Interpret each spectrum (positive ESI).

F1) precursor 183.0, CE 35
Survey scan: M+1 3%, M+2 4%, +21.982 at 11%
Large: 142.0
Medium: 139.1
Likely inorganic or metal-containing ion. A better scan would help confirm this. Retention 0.8 min.

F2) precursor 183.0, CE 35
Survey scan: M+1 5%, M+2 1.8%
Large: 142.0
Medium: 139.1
Likely inorganic or metal-containing ion. A better scan would help confirm this. Retention 0.9 min.

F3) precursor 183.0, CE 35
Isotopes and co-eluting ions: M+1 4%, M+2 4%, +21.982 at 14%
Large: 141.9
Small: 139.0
Likely inorganic or metal-containing ion. Retention 1.0 min.

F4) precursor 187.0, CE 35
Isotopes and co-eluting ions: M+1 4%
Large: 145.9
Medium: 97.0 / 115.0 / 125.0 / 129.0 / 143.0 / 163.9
Likely inorganic or metal-containing ion. A better scan would help confirm this. Retention 1.3 min.

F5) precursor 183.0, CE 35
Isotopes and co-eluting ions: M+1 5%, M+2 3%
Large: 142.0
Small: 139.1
Likely inorganic or metal-containing ion. A better scan would help confirm this. Retention 1.7 min.

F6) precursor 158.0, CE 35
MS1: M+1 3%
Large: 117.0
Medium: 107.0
Likely inorganic or metal-containing ion. A better scan would help confirm this. Retention 1.9 min.

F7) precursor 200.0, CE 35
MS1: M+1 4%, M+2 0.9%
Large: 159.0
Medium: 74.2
Likely inorganic or metal-containing ion. A better scan would help confirm this. Retention 1.9 min.

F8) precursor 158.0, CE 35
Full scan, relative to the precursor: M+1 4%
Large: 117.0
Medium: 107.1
Likely inorganic or metal-containing ion. A better scan would help confirm this. Retention 2.0 min.

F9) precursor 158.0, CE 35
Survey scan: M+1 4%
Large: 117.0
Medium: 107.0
Likely inorganic or metal-containing ion. A better scan would help confirm this. Retention 2.0 min.

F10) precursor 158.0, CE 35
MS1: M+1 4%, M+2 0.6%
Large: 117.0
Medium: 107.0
Likely inorganic or metal-containing ion. A better scan would help confirm this. Retention 2.1 min.

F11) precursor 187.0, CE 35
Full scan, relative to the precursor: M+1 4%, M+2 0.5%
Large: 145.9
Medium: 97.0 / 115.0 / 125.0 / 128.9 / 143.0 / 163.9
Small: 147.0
Likely inorganic or metal-containing ion. A better scan would help confirm this. Retention 2.1 min.

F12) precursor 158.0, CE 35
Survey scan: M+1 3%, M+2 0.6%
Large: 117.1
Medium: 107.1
Likely inorganic or metal-containing ion. A better scan would help confirm this. Retention 2.1 min.

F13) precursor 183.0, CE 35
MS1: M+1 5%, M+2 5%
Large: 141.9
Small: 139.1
Likely inorganic or metal-containing ion. Retention 2.1 min.

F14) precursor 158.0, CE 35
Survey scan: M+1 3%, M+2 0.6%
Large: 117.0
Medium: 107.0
Likely inorganic or metal-containing ion. A better scan would help confirm this. Retention 2.1 min.

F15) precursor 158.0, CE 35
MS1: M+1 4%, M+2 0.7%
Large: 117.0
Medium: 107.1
Likely inorganic or metal-containing ion. A better scan would help confirm this. Retention 2.2 min.

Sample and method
Listed for the study as a whole: Physcomitrium patens, blank sample
Instrument: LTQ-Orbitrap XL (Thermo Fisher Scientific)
Run details: organism: Physcomitrium patens; tissue: gametophore; strain: Gransden; treatment: 18O treatment
Data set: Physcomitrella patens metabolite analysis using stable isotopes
